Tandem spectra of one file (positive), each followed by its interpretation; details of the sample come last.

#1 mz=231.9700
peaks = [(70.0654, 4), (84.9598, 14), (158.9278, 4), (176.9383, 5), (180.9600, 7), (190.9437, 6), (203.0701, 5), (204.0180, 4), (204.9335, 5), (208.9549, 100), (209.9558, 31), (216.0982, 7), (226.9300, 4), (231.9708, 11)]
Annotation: Reads as inorganic or metal-containing ion. Elutes at 0.2 min.

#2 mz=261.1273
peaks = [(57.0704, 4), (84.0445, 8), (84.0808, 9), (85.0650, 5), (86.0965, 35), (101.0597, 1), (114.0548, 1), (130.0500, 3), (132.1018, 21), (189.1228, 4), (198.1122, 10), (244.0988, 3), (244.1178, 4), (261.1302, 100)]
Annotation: Candidate ion formulas, none certain: C11H21N2O3S+ 0.89. The first would be C11H20N2O3S as [M+H]+. If C11H21N2O3S+: peaks explained: 244.0988 C11H18NO3S+, 198.1122 C10H16NO3+, 189.1228 C8H17N2O3+, 132.1018 C6H14NO2+, 130.0500 C5H8NO3+, 101.0597 C5H9O2+, 86.0965 C5H12N+, 85.0650 C5H9O+, 84.0808 C5H10N+, 84.0445 C4H6NO+, 57.0704 C4H9+. Elutes at 0.9 min.

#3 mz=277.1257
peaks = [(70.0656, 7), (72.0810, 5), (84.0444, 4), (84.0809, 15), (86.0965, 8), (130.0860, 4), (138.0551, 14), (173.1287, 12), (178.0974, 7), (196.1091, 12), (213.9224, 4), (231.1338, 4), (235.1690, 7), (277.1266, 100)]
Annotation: Tentative composition C11H18N4NaO3+. Another ion of the same compound would help confirm this. Elutes at 0.5 min.
Annotated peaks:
  277.1266 precursor
  196.1091 C9H14N3O2+ (C2H4NNaO lost)
  178.0974 C9H12N3O+ (C2H6NNaO2 lost)
  173.1287 C8H17N2O2+
  138.0551 C7H8NO2+
  130.0860 C6H12NO2+
  86.0965 C5H12N+
  84.0809 C5H10N+
  84.0444 C4H6NO+
  72.0810 C4H10N+
  70.0656 C4H8N+

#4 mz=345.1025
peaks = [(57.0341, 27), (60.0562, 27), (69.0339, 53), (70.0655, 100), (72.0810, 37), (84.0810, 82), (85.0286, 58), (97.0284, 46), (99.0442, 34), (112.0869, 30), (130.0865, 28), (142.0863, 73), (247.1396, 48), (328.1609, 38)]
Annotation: Fragments with one fitting formula: 85.0286 C4H5O2+, 84.0810 C5H10N+, 72.0810 C4H10N+, 70.0655 C4H8N+, 69.0339 C4H5O+, 57.0341 C3H5O+. Possible markers: 84.0810 (lysine or pipecolate immonium), 70.0655 (proline immonium). Elutes at 0.3 min.

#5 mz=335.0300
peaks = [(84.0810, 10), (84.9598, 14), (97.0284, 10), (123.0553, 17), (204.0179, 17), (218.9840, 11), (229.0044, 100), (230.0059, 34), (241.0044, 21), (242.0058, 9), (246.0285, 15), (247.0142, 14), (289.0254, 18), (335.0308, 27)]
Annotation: Reads as metal adduct ion. Elutes at 0.3 min.

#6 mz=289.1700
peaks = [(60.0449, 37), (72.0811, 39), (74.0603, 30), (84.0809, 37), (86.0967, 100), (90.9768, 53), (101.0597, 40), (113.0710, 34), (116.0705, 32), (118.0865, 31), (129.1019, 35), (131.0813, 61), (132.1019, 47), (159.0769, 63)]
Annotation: Fragments with one fitting formula: 131.0813 C5H11N2O2+, 118.0865 C5H12NO2+, 116.0705 C5H10NO2+, 113.0710 C5H9N2O+, 86.0967 C5H12N+, 84.0809 C5H10N+, 74.0603 C3H8NO+, 72.0811 C4H10N+, 60.0449 C2H6NO+. Possible markers: 86.0967 (leucine or isoleucine immonium), 84.0809 (lysine or pipecolate immonium). Elutes at 0.7 min.

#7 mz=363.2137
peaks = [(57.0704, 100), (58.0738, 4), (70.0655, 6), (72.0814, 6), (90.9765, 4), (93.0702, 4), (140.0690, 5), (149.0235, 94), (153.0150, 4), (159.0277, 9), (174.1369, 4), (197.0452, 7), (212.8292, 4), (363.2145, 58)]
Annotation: Fragments with one fitting formula: 72.0814 C4H10N+, 70.0655 C4H8N+, 57.0704 C4H9+. Elutes at 1.3 min.

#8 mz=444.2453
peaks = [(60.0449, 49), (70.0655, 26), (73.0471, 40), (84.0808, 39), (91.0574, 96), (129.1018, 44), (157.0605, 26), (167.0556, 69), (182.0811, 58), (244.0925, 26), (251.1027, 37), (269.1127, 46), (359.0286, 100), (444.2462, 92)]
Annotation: Fragments with one fitting formula: 157.0605 C6H9N2O3+, 84.0808 C5H10N+, 70.0655 C4H8N+, 60.0449 C2H6NO+. Possible markers: 84.0808 (lysine or pipecolate immonium), 70.0655 (proline immonium). Elutes at 0.5 min.

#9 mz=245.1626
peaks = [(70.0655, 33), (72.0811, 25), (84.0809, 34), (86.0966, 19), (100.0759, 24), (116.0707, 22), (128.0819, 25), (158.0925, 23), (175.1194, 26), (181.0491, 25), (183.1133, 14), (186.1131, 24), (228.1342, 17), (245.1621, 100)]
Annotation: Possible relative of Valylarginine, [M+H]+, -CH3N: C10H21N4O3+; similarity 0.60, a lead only. Fragments with one fitting formula: 116.0707 C5H10NO2+, 86.0966 C5H12N+, 84.0809 C5H10N+, 72.0811 C4H10N+, 70.0655 C4H8N+. Possible markers: 86.0966 (leucine or isoleucine immonium), 84.0809 (lysine or pipecolate immonium), 70.0655 (proline immonium). Elutes at 0.5 min.

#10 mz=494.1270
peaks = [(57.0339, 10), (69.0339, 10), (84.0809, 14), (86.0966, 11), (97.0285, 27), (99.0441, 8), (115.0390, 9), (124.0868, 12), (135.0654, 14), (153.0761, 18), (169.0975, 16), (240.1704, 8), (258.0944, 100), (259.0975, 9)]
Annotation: Fragments with one fitting formula: 115.0390 C5H7O3+, 86.0966 C5H12N+, 84.0809 C5H10N+, 69.0339 C4H5O+, 57.0339 C3H5O+. Elutes at 0.4 min.

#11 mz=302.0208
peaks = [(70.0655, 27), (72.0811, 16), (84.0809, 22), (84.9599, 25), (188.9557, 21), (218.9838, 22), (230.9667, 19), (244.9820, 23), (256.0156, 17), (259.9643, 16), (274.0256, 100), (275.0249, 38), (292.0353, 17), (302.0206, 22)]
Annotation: Mass differences fit CO to 274.0256, CH2O2 to 256.0156. Fragments with one fitting formula: 84.0809 C5H10N+, 72.0811 C4H10N+, 70.0655 C4H8N+. Possible markers: 84.0809 (lysine or pipecolate immonium), 70.0655 (proline immonium). Elutes at 0.3 min.

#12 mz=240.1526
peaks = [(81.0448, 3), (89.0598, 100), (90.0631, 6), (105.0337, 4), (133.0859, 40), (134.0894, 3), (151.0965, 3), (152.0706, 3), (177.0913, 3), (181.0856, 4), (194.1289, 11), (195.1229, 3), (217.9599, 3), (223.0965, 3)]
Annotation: Likely pentaethylene glycol, OCCOCCOCCOCCOCCO (C10H22O6, [M+H]+). Class: Organooxygen compounds. The selected precursor is its M+1 isotope peak. Elutes at 1.0 min.

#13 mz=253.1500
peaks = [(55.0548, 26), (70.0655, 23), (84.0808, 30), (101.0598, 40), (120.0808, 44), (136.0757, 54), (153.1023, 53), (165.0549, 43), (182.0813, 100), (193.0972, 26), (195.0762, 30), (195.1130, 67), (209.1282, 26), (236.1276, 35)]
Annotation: Fragments with one fitting formula: 120.0808 C8H10N+, 84.0808 C5H10N+, 70.0655 C4H8N+. Possible markers: 120.0808 (phenylalanine immonium), 84.0808 (lysine or pipecolate immonium), 70.0655 (proline immonium). Elutes at 0.5 min.

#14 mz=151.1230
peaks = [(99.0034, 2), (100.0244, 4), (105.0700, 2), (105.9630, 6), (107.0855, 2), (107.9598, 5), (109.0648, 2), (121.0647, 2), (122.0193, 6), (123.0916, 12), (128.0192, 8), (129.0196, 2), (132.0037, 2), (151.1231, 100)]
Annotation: The ion is C9H15N2+. Elutes at 0.5 min.

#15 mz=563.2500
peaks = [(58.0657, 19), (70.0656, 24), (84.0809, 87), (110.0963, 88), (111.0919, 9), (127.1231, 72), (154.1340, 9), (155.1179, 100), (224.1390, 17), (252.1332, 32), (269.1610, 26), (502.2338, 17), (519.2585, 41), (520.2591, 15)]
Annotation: Mass differences fit CO2 to 519.2585. Fragments with one fitting formula: 127.1231 C7H15N2+, 111.0919 C6H11N2+, 110.0963 C7H12N+, 84.0809 C5H10N+, 70.0656 C4H8N+, 58.0657 C3H8N+. Possible markers: 84.0809 (lysine or pipecolate immonium), 70.0656 (proline immonium). Elutes at 0.4 min.

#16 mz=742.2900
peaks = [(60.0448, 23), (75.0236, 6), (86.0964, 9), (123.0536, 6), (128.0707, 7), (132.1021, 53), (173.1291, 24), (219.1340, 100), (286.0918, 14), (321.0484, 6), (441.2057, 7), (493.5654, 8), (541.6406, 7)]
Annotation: Fragments with one fitting formula: 86.0964 C5H12N+, 60.0448 C2H6NO+. Elutes at 0.8 min.

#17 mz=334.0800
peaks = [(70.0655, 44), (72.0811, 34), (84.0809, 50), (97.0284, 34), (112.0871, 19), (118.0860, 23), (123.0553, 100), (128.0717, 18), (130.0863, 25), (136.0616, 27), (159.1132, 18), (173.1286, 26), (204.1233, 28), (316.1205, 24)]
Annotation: Candidate ion formulas, none certain: C11H17N3O7P+ 0.26. Fragments with one fitting formula: 128.0717 C6H10NO2+, 118.0860 C5H12NO2+, 84.0809 C5H10N+, 72.0811 C4H10N+, 70.0655 C4H8N+. Possible markers: 84.0809 (lysine or pipecolate immonium), 70.0655 (proline immonium). Elutes at 0.3 min.

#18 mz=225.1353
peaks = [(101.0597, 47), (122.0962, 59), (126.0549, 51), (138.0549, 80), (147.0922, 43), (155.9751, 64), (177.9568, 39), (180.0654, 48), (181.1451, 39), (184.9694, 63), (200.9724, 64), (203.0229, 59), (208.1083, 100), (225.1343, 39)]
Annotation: Tentative composition C10H17N4O2+. A better scan would help confirm this. Elutes at 0.8 min.
Annotated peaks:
  225.1343 precursor
  208.1083 C10H14N3O2+ (NH3 lost)
  181.1451 C9H17N4+ (CO2 lost)
  147.0922 C9H11N2+ (CH6N2O2 lost)
  138.0549 C7H8NO2+ (C3H9N3 lost)
  126.0549 C6H8NO2+ (C4H9N3 lost)
  122.0962 C8H12N+
  101.0597 C5H9O2+

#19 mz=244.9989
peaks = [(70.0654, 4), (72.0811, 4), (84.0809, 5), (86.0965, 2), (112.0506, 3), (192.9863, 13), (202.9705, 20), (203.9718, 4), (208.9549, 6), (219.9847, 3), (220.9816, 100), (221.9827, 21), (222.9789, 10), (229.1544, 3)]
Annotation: Reads as inorganic or metal-containing ion. Elutes at 0.3 min.

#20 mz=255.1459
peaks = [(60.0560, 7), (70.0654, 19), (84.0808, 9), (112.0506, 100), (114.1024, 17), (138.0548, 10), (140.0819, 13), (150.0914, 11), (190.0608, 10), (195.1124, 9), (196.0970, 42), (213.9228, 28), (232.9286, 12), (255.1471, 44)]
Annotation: Fragments with one fitting formula: 84.0808 C5H10N+, 70.0654 C4H8N+. Possible markers: 70.0654 (proline immonium). Elutes at 0.8 min.

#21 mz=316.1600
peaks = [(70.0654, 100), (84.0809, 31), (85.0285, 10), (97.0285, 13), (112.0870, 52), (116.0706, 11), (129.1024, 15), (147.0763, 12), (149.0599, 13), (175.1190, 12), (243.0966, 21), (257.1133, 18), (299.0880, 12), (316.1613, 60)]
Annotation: Tentative composition C12H22N5O5+. Elutes at 0.3 min.
Annotated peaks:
  316.1613 precursor
  257.1133 C11H17N2O5+ (CH5N3 lost)
  243.0966 C10H15N2O5+ (C2H7N3 lost)
  175.1190 C6H15N4O2+
  149.0599 C9H9O2+
  147.0763 C5H11N2O3+
  129.1024 C6H13N2O+
  116.0706 C5H10NO2+
  112.0870 C5H10N3+
  97.0285 C5H5O2+
  85.0285 C4H5O2+
  84.0809 C5H10N+
  70.0654 C4H8N+

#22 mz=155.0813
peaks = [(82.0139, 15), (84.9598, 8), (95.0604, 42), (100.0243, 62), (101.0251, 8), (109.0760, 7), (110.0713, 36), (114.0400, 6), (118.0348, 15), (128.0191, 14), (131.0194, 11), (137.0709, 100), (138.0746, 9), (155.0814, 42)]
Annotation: Likely formula C7H10N2O2 ([M+H]+, ion C7H11N2O2+). Elutes at 0.3 min.

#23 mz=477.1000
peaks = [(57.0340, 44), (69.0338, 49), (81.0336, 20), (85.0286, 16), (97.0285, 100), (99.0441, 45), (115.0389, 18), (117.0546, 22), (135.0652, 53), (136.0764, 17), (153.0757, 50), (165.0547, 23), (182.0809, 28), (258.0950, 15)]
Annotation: Candidate ion formulas, none certain: C17H21N2O14+ 0.11. Fragments with one fitting formula: 136.0764 C8H10NO+, 117.0546 C5H9O3+, 115.0389 C5H7O3+, 85.0286 C4H5O2+, 69.0338 C4H5O+, 57.0340 C3H5O+. Possible markers: 136.0764 (tyrosine immonium). Elutes at 0.4 min.

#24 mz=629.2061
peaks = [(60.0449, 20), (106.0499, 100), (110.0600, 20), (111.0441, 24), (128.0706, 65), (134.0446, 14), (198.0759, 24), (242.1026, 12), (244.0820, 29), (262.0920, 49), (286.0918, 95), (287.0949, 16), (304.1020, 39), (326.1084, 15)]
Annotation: Fragments with one fitting formula: 106.0499 C3H8NO3+, 60.0449 C2H6NO+. Elutes at 0.4 min.

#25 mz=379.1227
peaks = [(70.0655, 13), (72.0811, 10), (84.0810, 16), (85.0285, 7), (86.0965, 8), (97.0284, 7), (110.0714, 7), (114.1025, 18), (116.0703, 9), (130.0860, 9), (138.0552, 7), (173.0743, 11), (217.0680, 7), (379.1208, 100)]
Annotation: Candidate ion formulas, none certain: C20H19N4O2S+ 0.16. Fragments with one fitting formula: 116.0703 C5H10NO2+, 86.0965 C5H12N+, 85.0285 C4H5O2+, 84.0810 C5H10N+, 72.0811 C4H10N+, 70.0655 C4H8N+. Possible markers: 86.0965 (leucine or isoleucine immonium), 84.0810 (lysine or pipecolate immonium), 70.0655 (proline immonium). Elutes at 0.4 min.

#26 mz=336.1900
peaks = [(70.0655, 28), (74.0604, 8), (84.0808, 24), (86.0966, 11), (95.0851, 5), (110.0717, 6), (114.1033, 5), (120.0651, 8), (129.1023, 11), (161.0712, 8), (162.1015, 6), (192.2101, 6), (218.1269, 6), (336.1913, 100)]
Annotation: Fragments with one fitting formula: 120.0651 C4H10NO3+, 95.0851 C7H11+, 86.0966 C5H12N+, 84.0808 C5H10N+, 74.0604 C3H8NO+, 70.0655 C4H8N+. Possible markers: 86.0966 (leucine or isoleucine immonium), 84.0808 (lysine or pipecolate immonium), 70.0655 (proline immonium). Elutes at 1.5 min.

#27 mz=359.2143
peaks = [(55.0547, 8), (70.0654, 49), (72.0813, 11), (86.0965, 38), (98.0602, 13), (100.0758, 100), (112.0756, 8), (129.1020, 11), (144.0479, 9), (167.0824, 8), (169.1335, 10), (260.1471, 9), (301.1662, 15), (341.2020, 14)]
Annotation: Candidate ion formulas, none certain: C12H31N4O8+ 0.12. Fragments with one fitting formula: 86.0965 C5H12N+, 72.0813 C4H10N+, 70.0654 C4H8N+, 55.0547 C4H7+. Possible markers: 86.0965 (leucine or isoleucine immonium), 70.0654 (proline immonium). Elutes at 1.4 min.

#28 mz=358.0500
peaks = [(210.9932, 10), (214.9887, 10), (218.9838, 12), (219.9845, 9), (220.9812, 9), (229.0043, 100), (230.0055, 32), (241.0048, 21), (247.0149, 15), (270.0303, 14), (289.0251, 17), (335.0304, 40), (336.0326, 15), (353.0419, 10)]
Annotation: Reads as metal adduct ion. Elutes at 0.3 min.

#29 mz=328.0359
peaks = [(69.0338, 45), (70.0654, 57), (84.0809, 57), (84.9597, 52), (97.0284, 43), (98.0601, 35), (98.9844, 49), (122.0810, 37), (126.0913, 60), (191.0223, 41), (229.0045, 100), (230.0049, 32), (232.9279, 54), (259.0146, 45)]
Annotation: Fragments with one fitting formula: 122.0810 C4H12NO3+, 84.0809 C5H10N+, 70.0654 C4H8N+. Possible markers: 84.0809 (lysine or pipecolate immonium), 70.0654 (proline immonium). Elutes at 0.3 min.

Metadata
Organism or sample type: Rattus norvegicus
MS platform: Q Exactive
Run details: material: feces
Data set: ONR RatStudy
Tags: Sleep Deprivation
